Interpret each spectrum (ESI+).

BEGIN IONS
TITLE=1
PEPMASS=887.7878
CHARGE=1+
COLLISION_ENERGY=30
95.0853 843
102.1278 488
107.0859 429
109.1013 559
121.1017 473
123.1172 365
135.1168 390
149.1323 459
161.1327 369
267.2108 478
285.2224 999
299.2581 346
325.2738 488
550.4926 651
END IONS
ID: Ion formula C56H104NO6+; adduct and structure open. What was isolated is the M+1 isotope of that ion. Observed at 20.1 min.

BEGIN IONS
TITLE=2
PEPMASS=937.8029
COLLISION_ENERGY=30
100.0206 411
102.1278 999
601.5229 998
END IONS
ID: Tentative composition C60H106NO6+. What was isolated is the M+1 isotope of that ion. Observed at 20.1 min.

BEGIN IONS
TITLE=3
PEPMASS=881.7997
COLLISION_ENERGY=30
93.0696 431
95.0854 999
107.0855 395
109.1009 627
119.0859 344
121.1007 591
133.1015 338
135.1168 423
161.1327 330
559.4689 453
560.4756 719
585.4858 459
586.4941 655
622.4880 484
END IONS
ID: Small ions: 135.1168 C10H15+, 121.1007 C9H13+, 109.1009 C8H13+, 107.0855 C8H11+, 95.0854 C7H11+, 93.0696 C7H9+. Formula: undetermined. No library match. The spectrum may be mixed. Observed at 20.1 min.

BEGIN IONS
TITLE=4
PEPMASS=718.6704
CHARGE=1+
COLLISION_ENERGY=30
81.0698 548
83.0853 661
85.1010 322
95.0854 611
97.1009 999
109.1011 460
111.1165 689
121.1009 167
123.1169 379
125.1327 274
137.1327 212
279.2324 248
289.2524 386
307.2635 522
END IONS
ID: Tentative composition C46H88NO4+. Observed at 20.1 min.
Peak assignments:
289.2524: C20H33O+
137.1327: C10H17+
125.1327: C9H17+
123.1169: C9H15+
121.1009: C9H13+
111.1165: C8H15+
109.1011: C8H13+
97.1009: C7H13+
95.0854: C7H11+
85.1010: C6H13+
83.0853: C6H11+
81.0698: C6H9+

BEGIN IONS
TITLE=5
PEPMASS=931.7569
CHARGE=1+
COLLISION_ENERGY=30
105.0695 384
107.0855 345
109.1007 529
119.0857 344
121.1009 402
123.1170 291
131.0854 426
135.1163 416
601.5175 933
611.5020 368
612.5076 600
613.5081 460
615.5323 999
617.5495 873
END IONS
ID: Tentative composition C60H100NO6+. Observed at 20.1 min.

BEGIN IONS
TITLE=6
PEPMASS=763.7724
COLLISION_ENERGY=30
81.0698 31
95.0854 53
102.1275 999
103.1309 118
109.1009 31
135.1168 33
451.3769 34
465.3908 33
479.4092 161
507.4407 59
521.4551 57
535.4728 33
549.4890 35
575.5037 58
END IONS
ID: Small ions: 102.1275 C6H16N+, 95.0854 C7H11+. Formula: undetermined. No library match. Observed at 20.1 min.

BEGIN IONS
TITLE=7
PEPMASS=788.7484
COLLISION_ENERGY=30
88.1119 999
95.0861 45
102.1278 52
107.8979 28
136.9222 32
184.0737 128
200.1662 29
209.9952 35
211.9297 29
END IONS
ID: Small ions: 102.1278 C6H16N+, 88.1119 C5H14N+. Formula: undetermined. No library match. Observed at 20.1 min.

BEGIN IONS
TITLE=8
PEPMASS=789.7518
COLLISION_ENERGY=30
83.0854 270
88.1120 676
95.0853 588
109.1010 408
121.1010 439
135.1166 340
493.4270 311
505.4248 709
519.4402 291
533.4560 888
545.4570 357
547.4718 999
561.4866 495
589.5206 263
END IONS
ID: Small ions: 135.1166 C10H15+, 121.1010 C9H13+, 109.1010 C8H13+, 95.0853 C7H11+, 88.1120 C5H14N+, 83.0854 C6H11+. Formula: undetermined. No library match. Observed at 20.1 min.

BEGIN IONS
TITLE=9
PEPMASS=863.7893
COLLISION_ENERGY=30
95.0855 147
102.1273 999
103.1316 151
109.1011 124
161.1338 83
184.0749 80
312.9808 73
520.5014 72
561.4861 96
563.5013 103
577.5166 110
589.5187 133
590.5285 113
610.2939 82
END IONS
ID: Tentative composition C54H104NO6+. Class: Glycerolipids. What was isolated is the M+1 isotope of that ion. Observed at 20.1 min.

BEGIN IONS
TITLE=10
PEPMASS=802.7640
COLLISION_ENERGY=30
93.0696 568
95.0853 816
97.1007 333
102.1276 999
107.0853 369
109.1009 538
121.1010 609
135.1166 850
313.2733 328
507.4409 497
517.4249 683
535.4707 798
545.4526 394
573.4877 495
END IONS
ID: Small ions: 135.1166 C10H15+, 121.1010 C9H13+, 109.1009 C8H13+, 107.0853 C8H11+, 102.1276 C6H16N+, 97.1007 C7H13+, 95.0853 C7H11+, 93.0696 C7H9+. Formula: undetermined. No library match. The spectrum may be mixed. Observed at 20.1 min.

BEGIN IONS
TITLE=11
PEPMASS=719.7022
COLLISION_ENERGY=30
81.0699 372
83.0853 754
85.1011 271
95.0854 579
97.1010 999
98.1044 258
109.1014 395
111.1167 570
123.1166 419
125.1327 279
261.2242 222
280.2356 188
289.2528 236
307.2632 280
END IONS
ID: Tentative composition C46H91N2O3+. Another ion of the same compound would help confirm this. Observed at 20.1 min.
Peak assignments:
307.2632: C20H35O2+
289.2528: C20H33O+
125.1327: C9H17+
123.1166: C9H15+
111.1167: C8H15+
109.1014: C8H13+
97.1010: C7H13+
95.0854: C7H11+
85.1011: C6H13+
83.0853: C6H11+
81.0699: C6H9+

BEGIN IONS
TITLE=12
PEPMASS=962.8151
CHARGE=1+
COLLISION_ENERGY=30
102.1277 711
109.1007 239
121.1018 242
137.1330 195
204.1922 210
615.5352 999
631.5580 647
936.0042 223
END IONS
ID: Tentative composition C62H108NO6+. Observed at 20.1 min.
Peak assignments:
615.5352: C43H69NO+•
137.1330: C10H17+
121.1018: C9H13+
109.1007: C8H13+

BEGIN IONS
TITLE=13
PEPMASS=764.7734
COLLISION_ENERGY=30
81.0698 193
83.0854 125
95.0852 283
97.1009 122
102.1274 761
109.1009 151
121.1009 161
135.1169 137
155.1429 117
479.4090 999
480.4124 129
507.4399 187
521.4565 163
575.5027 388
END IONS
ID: Small ions: 155.1429 C10H19O+, 135.1169 C10H15+, 121.1009 C9H13+, 109.1009 C8H13+, 102.1274 C6H16N+, 97.1009 C7H13+, 95.0852 C7H11+, 83.0854 C6H11+, 81.0698 C6H9+. Formula: undetermined. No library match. The spectrum may be mixed. Observed at 20.1 min.

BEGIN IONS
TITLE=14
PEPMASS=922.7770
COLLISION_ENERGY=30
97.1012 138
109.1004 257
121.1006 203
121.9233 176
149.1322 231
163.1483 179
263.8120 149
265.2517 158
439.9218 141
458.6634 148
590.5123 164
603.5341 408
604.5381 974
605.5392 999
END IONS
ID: Tentative composition C59H102NO6+. What was isolated is the M+2 isotope of that ion. Observed at 20.1 min.

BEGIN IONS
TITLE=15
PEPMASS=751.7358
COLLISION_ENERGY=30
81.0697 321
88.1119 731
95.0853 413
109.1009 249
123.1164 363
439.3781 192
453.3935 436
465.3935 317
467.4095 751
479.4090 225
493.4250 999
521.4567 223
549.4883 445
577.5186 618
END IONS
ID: Tentative composition C48H96NO4+. What was isolated is the M+1 isotope of that ion. The spectrum may be mixed. Observed at 20.1 min.

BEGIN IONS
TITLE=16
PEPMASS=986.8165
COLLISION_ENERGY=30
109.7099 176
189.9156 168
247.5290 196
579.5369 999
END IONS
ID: Tentative composition C62H109NNaO6+. Another ion of the same compound would help confirm this. The spectrum may be mixed. Observed at 20.1 min.
Peak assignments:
579.5369: C40H69NO+•

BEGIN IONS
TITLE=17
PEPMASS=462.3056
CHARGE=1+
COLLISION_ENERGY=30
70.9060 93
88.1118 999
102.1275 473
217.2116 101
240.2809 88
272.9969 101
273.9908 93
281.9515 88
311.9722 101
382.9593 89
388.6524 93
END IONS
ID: Small ions: 102.1275 C6H16N+, 88.1118 C5H14N+. Tentative formulas, best first: C23H44NO8+ (score 0.26, explains 45%). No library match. Observed at 20.1 min.

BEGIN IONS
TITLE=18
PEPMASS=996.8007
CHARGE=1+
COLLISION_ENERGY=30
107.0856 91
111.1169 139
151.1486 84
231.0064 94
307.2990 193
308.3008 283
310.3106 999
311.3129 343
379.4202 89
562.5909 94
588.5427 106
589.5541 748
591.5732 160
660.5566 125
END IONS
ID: Tentative composition C63H107NNaO6+. Another ion of the same compound would help confirm this. Observed at 20.1 min.
Peak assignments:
660.5566: C41H74NO5+
591.5732: C42H73N+•
589.5541: C39H73O3+
562.5909: C38H76NO+
310.3106: C20H40NO+
307.2990: C21H39O+
151.1486: C11H19+
111.1169: C8H15+
107.0856: C8H11+

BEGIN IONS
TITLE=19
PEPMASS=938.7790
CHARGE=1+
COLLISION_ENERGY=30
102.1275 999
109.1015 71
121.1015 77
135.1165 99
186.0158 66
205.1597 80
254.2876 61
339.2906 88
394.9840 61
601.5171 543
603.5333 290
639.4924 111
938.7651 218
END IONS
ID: Tentative composition C57H105NNaO7+. Another ion of the same compound would help confirm this. Observed at 20.1 min.
Peak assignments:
938.7651: C57H105NNaO7+ (precursor)
603.5333: C39H71O4+
186.0158: C8H5NNaO3+
135.1165: C10H15+
121.1015: C9H13+
109.1015: C8H13+
102.1275: C6H16N+

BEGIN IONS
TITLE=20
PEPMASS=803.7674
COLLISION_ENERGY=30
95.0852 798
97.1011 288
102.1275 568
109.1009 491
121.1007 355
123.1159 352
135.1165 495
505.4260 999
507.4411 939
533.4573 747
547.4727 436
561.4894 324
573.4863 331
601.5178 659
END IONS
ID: Small ions: 135.1165 C10H15+, 121.1007 C9H13+, 109.1009 C8H13+, 102.1275 C6H16N+, 97.1011 C7H13+, 95.0852 C7H11+. Formula: undetermined. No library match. The spectrum may be mixed. Observed at 20.1 min.

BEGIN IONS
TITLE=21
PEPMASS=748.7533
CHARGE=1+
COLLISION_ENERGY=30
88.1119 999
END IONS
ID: Tentative composition C49H98NO3+. This scan alone may not settle the call. Observed at 20.2 min.
Peak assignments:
88.1119: C5H14N+

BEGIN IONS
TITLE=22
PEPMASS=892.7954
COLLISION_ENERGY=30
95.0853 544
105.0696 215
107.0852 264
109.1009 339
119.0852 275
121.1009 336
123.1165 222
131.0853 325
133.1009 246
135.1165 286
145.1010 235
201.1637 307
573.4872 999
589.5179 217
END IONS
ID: Tentative composition C55H106NO7+. This scan alone may not settle the call. The spectrum may be mixed. Observed at 20.2 min.
Peak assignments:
589.5179: C38H69O4+
201.1637: C15H21+
145.1010: C11H13+
135.1165: C10H15+
133.1009: C10H13+
131.0853: C10H11+
123.1165: C9H15+
121.1009: C9H13+
119.0852: C9H11+
109.1009: C8H13+
107.0852: C8H11+
105.0696: C8H9+
95.0853: C7H11+

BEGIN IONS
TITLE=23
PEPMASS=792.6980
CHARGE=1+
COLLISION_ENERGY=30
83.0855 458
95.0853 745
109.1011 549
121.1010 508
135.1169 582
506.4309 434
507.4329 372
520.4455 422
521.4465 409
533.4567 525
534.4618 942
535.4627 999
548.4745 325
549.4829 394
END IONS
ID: Tentative composition C49H92NO6+. What was isolated is the M+2 isotope of that ion. Observed at 20.2 min.

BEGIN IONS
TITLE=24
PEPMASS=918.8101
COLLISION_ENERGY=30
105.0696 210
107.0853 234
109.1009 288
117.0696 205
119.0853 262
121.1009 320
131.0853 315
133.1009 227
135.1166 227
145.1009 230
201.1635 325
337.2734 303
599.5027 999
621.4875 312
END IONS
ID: Small ions: 145.1009 C11H13+, 135.1166 C10H15+, 133.1009 C10H13+, 131.0853 C10H11+, 121.1009 C9H13+, 119.0853 C9H11+, 117.0696 C9H9+, 109.1009 C8H13+, 107.0853 C8H11+, 105.0696 C8H9+. Formula: undetermined. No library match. The spectrum may be mixed. Observed at 20.2 min.

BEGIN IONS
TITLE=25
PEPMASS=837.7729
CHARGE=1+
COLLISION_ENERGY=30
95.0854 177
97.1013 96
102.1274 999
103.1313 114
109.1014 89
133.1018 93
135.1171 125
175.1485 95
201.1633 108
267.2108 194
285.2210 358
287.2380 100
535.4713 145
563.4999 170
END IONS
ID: Tentative composition C52H102NO6+. What was isolated is the M+1 isotope of that ion. Observed at 20.2 min.

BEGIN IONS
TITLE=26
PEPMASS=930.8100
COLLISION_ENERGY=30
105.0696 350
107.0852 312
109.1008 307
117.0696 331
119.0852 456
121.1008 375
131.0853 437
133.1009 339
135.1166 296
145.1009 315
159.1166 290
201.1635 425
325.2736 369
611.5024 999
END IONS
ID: Small ions: 159.1166 C12H15+, 145.1009 C11H13+, 135.1166 C10H15+, 133.1009 C10H13+, 131.0853 C10H11+, 121.1008 C9H13+, 119.0852 C9H11+, 117.0696 C9H9+, 109.1008 C8H13+, 107.0852 C8H11+, 105.0696 C8H9+. Formula: undetermined. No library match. The spectrum may be mixed. Observed at 20.2 min.

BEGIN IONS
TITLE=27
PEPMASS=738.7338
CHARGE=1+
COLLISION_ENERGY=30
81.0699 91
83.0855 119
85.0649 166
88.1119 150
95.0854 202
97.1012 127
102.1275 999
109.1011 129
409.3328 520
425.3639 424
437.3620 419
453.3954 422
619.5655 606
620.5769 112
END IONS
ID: Small ions: 109.1011 C8H13+, 102.1275 C6H16N+, 97.1012 C7H13+, 95.0854 C7H11+, 88.1119 C5H14N+, 85.0649 C5H9O+, 83.0855 C6H11+, 81.0699 C6H9+. Formula: undetermined. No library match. Observed at 20.2 min.

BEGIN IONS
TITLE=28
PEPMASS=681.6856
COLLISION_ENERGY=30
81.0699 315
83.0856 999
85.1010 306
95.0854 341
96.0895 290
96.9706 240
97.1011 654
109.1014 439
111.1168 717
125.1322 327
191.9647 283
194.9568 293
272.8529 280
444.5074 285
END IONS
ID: Tentative composition C43H89N2O3+. Another ion of the same compound would help confirm this. The spectrum may be mixed. Observed at 20.2 min.
Peak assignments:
125.1322: C9H17+
111.1168: C8H15+
109.1014: C8H13+
97.1011: C7H13+
95.0854: C7H11+
85.1010: C6H13+
83.0856: C6H11+
81.0699: C6H9+

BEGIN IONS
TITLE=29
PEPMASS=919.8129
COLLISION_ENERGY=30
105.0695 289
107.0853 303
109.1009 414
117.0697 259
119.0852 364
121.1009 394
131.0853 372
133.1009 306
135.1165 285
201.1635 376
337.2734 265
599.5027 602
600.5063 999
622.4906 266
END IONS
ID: Small ions: 135.1165 C10H15+, 133.1009 C10H13+, 131.0853 C10H11+, 121.1009 C9H13+, 119.0852 C9H11+, 117.0697 C9H9+, 109.1009 C8H13+, 107.0853 C8H11+, 105.0695 C8H9+. Formula: undetermined. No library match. The spectrum may be mixed. Observed at 20.2 min.

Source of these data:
Sample origin: Caenorhabditis elegans
Acquired on: Thermo Orbitrap ID-X Tribrid
Run details: genotype: wild type; time: day 1 adult; material: whole worms (day 1 adults); medium: NGM plates with OP50, 51 mM NaCl; method: positive mode lipidomics, C18; sample source: C.Elegans tissue
Data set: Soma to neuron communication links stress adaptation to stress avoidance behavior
